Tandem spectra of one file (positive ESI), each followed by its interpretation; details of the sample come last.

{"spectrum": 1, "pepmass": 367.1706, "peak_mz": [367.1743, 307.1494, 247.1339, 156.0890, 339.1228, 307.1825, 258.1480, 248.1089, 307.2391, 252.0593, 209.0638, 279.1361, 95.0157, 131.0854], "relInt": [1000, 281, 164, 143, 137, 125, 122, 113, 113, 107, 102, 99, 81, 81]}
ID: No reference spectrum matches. Formula: undetermined. Losses from the precursor: C2H4O2 to 307.1494. Small ions: 131.0854 C10H11+. Elutes at 4.4 min.

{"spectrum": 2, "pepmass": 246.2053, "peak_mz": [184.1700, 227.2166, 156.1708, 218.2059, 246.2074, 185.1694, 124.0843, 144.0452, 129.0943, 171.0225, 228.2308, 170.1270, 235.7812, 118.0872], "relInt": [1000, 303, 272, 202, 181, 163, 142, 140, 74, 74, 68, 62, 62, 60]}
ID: Tentative composition C13H28NO3+. This scan alone may not settle the call. Elutes at 4.4 min.

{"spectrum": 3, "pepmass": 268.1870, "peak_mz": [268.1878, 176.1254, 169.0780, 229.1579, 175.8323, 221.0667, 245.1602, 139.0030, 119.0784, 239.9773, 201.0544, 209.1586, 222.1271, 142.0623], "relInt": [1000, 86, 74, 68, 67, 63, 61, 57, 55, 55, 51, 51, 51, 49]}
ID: Composition C13H27NNaO3+; not identified further. This ion alone may not settle the call. Elutes at 4.4 min.

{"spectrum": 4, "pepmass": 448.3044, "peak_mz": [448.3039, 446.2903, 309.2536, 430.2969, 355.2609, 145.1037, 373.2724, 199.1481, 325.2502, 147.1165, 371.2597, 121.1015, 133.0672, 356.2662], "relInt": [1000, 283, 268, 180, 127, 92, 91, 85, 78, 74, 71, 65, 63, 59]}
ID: Likely formula C26H41NO5 ([M+H]+, ion C26H42NO5+). Confidence 0.84. Elutes at 4.5 min.
Ranked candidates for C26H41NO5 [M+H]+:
- CC(CCC(=O)NCC(=O)O)C1CCC2C3CCC4CC(O)CCC4(C)C3CC(=O)C12C (in silico) 0.11
- CC(=O)OC1CCC2(C)C(CCC3C2CC(=O)NC2(C)C(C(C)CCC(=O)O)CCC32)C1 0.04
- 7-oxo-glycolithocholate, CC(CCC(=O)NCC(=O)O)C1CCC2C3C(=O)CC4CC(O)CCC4(C)C3CCC12C 0.04
- none of these 0.81
Peak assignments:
- 121.1015 C9H13+
- 147.1165 C11H15+
- 199.1481 C15H19+
- 309.2536 C23H33+ (C3H9NO5 lost)
- 325.2502 C23H33O+ (C3H9NO4 lost)
- 355.2609 C24H35O2+ (C2H7NO3 lost)
- 373.2724 C24H37O3+ (C2H5NO2 lost)
- 448.3039 precursor

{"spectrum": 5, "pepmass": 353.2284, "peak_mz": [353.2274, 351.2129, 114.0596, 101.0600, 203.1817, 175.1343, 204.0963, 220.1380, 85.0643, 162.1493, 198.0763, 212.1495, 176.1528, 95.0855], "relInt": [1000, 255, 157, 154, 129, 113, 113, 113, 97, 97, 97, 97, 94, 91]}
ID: Tentative composition C20H33O5+. This scan alone may not settle the call. Elutes at 4.5 min.

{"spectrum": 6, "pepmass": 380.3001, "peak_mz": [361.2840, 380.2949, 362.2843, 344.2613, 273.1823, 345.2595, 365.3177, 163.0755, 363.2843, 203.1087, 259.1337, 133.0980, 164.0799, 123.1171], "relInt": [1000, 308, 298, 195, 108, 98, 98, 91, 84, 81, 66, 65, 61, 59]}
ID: Tentative composition C22H39N2O3+. What was isolated is the M+1 isotope of that ion. Confidence 0.60. Elutes at 4.5 min.

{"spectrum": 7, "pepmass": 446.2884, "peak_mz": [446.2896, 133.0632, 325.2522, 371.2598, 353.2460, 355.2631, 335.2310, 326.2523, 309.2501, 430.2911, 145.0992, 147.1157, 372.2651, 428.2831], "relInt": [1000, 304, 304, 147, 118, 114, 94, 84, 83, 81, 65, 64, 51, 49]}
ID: Tentative composition C26H40NO5+. Confidence 0.81. Elutes at 4.5 min.
Peak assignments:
- 133.0632 C9H9O+
- 145.0992 C11H13+
- 147.1157 C11H15+
- 325.2522 C23H33O+ (C3H7NO4 lost)
- 353.2460 C24H33O2+ (C2H7NO3 lost)
- 355.2631 C24H35O2+ (C2H5NO3 lost)
- 446.2896 precursor

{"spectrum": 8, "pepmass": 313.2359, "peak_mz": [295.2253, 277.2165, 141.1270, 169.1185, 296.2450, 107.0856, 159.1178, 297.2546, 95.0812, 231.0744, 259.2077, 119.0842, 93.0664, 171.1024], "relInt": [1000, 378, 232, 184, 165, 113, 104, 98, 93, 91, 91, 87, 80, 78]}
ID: Likely formula C18H32O4 ([M+H]+, ion C18H33O4+). Confidence 0.83. Elutes at 4.6 min.
Peak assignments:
- 107.0856 C8H11+
- 119.0842 C9H11+ (C9H22O4 lost)
- 141.1270 C9H17O+ (C9H16O3 lost)
- 277.2165 C18H29O2+ (2 H2O lost)
- 295.2253 C18H31O3+ (H2O lost)

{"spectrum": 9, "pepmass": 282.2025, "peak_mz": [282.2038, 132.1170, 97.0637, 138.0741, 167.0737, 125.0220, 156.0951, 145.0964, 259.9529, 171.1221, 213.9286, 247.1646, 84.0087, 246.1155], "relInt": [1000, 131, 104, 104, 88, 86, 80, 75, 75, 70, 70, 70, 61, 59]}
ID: Composition C14H29NNaO3+; not identified further. This ion alone may not settle the call. Elutes at 4.6 min.

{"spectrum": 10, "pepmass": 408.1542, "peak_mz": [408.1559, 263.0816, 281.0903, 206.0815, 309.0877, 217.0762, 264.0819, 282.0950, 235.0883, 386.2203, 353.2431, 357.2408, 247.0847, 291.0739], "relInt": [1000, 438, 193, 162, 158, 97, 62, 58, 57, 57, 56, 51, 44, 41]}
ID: Likely formula C22H21N3O5 ([M+H]+, ion C22H22N3O5+). This scan alone may not settle the call. Confidence 0.80. Elutes at 4.6 min.
Ranked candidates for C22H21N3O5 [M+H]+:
- CC(C)C(NC(=O)c1cc2c([nH]c3ccccc32)c(-c2ccc(CO)o2)n1)C(=O)O (in silico) 0.15
- none of these 0.85
Peak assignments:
- 206.0815 C11H12NO3+
- 217.0762 C15H9N2+ (C7H13NO5 lost)
- 247.0847 C16H11N2O+ (C6H11NO4 lost)
- 263.0816 C16H11N2O2+ (C6H11NO3 lost)
- 281.0903 C16H13N2O3+ (C6H9NO2 lost)
- 291.0739 C17H11N2O3+ (C5H11NO2 lost)
- 408.1559 precursor

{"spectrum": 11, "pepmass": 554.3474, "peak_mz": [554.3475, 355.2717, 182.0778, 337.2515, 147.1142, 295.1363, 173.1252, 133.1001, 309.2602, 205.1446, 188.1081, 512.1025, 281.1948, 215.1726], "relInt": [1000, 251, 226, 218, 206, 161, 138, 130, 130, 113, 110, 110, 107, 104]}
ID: Tentative composition C33H48NO6+. This scan alone may not settle the call. Elutes at 4.6 min.

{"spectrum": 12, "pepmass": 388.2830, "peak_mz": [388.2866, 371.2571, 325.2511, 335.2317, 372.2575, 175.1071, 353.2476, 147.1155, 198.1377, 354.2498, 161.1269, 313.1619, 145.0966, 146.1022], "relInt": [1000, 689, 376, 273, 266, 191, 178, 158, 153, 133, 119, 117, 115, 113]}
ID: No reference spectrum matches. Formula: undetermined. Losses from the precursor: NH3 to 371.2571. Elutes at 4.6 min.

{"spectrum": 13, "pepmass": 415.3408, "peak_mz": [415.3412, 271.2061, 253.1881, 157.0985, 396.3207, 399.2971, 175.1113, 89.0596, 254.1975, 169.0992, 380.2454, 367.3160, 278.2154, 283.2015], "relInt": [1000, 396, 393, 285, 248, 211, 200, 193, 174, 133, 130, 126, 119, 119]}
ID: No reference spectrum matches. Formula: undetermined. Small ions: 89.0596 C4H9O2+. Elutes at 4.6 min.

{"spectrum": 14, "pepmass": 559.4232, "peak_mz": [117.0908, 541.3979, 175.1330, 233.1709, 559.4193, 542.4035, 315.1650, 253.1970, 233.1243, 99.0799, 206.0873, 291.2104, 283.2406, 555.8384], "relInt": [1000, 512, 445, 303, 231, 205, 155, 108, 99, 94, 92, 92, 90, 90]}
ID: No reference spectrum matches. Formula: undetermined. Elutes at 4.7 min.

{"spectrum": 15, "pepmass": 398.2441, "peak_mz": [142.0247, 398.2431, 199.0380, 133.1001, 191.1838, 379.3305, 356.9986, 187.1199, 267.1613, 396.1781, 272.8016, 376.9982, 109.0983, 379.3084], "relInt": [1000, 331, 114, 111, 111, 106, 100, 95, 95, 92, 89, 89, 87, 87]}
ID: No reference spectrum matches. Formula: undetermined. Small ions: 133.1001 C10H13+. Elutes at 4.7 min.

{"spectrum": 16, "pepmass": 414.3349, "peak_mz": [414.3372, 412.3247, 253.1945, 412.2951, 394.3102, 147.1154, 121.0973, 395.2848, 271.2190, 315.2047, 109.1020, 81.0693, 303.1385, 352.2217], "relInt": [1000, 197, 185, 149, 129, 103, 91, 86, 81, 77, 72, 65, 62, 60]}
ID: Tentative composition C27H44NO2+. Elutes at 4.7 min.

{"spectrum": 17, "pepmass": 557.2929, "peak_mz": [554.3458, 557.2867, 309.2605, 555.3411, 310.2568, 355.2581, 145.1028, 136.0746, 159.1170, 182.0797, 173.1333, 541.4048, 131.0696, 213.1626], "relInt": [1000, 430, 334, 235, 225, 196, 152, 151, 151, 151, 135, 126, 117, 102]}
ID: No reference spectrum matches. Formula: undetermined. Small ions: 159.1170 C12H15+. Elutes at 4.7 min.

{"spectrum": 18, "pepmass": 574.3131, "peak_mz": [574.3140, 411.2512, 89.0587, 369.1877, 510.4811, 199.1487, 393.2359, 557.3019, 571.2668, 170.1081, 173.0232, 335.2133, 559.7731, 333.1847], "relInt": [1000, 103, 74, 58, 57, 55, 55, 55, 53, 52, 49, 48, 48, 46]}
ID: Composition C33H45NNaO6+; not identified further. This ion alone may not settle the call. Elutes at 4.8 min.

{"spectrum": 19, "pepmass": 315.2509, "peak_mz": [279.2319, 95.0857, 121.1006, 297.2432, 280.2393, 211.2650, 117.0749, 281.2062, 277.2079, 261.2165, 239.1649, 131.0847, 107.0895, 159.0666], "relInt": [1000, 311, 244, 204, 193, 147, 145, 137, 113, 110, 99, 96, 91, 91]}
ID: Likely formula C18H34O4 ([M+H]+, ion C18H35O4+). Confidence 0.79. Elutes at 4.9 min.
Peak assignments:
- 95.0857 C7H11+
- 121.1006 C9H13+ (C9H22O4 lost)
- 131.0847 C10H11+ (C8H24O4 lost)
- 279.2319 C18H31O2+ (2 H2O lost)

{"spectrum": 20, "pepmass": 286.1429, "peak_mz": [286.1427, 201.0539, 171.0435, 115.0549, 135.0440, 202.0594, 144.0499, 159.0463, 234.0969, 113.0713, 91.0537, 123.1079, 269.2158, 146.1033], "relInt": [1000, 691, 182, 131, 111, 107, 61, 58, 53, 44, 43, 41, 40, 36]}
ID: Composition C17H20NO3+; not identified further. Class: Benzodioxoles. This scan alone may not settle the call. Confidence 0.97. Elutes at 4.9 min.
Peak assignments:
- 91.0537 C7H7+ (C10H13NO3 lost)
- 135.0440 C8H7O2+ (C9H13NO lost)
- 171.0435 C11H7O2+ (C6H13NO lost)
- 201.0539 C12H9O3+ (C5H11N lost)
- 286.1427 precursor

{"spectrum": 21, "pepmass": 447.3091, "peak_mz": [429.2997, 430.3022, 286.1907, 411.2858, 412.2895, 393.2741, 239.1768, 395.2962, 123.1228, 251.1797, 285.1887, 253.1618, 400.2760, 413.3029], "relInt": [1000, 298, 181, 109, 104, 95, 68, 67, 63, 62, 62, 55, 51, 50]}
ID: Likely formula C27H42O5 ([M+H]+, ion C27H43O5+). Confidence 0.84. Elutes at 5.0 min.
Ranked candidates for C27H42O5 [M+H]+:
- CC(CCC(=O)O)C1CCC2(C)C3C(=O)CC4C(C)(C)C(O)CCC4(C)C3C(=O)CC12C 0.30
- CC1CCC2(OC1)OC1CC3C4CCC5CC(O)CCC5(C)C4C(=O)C(O)C3(C)C1C2C 0.29
- Leontogenin, CC1CCC2(OC1)OC1CC3C4C(CCC3(C)C1C2C)C1(C)CCC(O)CC1(O)C4C=O 0.05
- none of these 0.36
Peak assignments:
- 239.1768 C18H23+
- 393.2741 C27H37O2+ (3 H2O lost)
- 411.2858 C27H39O3+ (2 H2O lost)
- 429.2997 C27H41O4+ (H2O lost)

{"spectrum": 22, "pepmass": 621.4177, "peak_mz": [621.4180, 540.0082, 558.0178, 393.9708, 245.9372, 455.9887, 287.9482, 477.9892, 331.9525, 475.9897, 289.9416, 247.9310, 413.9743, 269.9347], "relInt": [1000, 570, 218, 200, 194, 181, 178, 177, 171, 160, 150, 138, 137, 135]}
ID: Tentative composition C30H62NaO11+. This ion alone may not settle the call. Much of the strong signal is not assigned to this ion. Elutes at 5.0 min.

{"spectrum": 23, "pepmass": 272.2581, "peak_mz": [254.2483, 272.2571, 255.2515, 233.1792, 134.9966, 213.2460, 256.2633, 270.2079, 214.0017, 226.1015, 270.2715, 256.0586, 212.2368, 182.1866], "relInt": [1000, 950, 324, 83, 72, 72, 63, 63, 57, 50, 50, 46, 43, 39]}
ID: Tentative composition C16H34NO2+. This scan alone may not settle the call. Confidence 0.84. Elutes at 5.0 min.
Ranked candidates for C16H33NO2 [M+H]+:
- 3-dehydrohexadecasphinganine, CCCCCCCCCCCCCC(=O)C(N)CO 0.23
- N-dodecyl-3-hydroxybutanamide, CCCCCCCCCCCCNC(=O)CC(C)O 0.05
- none of these 0.72
Peak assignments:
- 212.2368 C14H30N+ (C2H4O2 lost)
- 254.2483 C16H32NO+ (H2O lost)
- 272.2571 precursor

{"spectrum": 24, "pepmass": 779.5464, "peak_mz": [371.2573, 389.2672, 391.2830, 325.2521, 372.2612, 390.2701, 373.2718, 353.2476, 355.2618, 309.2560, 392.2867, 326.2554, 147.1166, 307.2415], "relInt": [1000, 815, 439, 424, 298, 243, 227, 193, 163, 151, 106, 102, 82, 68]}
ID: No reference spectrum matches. Formula: undetermined. Small ions: 147.1166 C11H15+. Elutes at 5.1 min.

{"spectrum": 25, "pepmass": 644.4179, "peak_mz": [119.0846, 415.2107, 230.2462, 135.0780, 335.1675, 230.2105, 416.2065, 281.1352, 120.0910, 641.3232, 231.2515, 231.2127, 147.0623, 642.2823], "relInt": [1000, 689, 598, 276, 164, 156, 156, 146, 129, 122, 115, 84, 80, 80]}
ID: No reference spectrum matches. Formula: undetermined. Small ions: 119.0846 C9H11+. Elutes at 5.2 min.

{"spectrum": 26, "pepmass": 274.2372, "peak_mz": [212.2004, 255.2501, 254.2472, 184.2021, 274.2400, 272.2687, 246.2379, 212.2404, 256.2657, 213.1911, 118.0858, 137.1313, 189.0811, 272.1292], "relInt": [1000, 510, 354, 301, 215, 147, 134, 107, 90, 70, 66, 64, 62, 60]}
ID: Composition C15H32NO3+; not identified further. This scan alone may not settle the call. Elutes at 5.2 min.

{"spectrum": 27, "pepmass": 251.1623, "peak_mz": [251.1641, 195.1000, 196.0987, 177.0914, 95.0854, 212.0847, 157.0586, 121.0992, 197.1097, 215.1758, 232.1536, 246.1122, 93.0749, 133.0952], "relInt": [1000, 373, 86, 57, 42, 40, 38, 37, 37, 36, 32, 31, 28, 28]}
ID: Tentative composition C15H23O3+. This scan alone may not settle the call. Confidence 0.77. Elutes at 5.3 min.
Peak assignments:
- 95.0854 C7H11+ (C8H12O3 lost)
- 121.0992 C9H13+ (C6H10O3 lost)
- 177.0914 C11H13O2+ (C4H10O lost)
- 195.1000 C11H15O3+ (C4H8 lost)
- 251.1641 precursor

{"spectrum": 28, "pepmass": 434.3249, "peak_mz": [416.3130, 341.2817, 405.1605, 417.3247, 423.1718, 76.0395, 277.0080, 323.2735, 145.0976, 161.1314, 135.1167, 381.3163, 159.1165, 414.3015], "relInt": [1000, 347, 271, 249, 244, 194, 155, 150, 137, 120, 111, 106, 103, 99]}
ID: [M+H]+ of C26H43NO4; probably Glycolithocholic acid, CC(CCC(=O)NCC(=O)O)C1CCC2C3CCC4CC(O)CCC4(C)C3CCC12C or a near isomer. Class: Steroids and steroid derivatives. Confidence 0.89. Elutes at 5.3 min.
Ranked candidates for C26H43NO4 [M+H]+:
- Glycolithocholic acid, CC(CCC(=O)NCC(=O)O)C1CCC2C3CCC4CC(O)CCC4(C)C3CCC12C 0.10
- none of these 0.90
Peak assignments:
- 76.0395 C2H6NO2+
- 135.1167 C10H15+
- 159.1165 C12H15+
- 161.1314 C12H17+
- 323.2735 C24H35+ (C2H9NO4 lost)
- 341.2817 C24H37O+ (C2H7NO3 lost)
- 416.3130 C26H42NO3+ (H2O lost)

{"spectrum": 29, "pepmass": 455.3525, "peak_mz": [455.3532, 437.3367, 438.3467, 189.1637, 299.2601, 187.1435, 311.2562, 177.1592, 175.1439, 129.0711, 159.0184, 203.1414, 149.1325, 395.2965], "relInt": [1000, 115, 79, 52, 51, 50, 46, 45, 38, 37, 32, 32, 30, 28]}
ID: Tentative composition C30H47O3+. Elutes at 5.3 min.

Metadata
Sample origin: Homo sapiens
Instrument: maXis impact HD
Study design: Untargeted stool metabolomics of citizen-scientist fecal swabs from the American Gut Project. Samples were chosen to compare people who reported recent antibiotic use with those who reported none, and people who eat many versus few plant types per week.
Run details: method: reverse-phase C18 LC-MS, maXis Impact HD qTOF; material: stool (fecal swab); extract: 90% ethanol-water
Data set: American Gut Phase 1 - Metabolomics
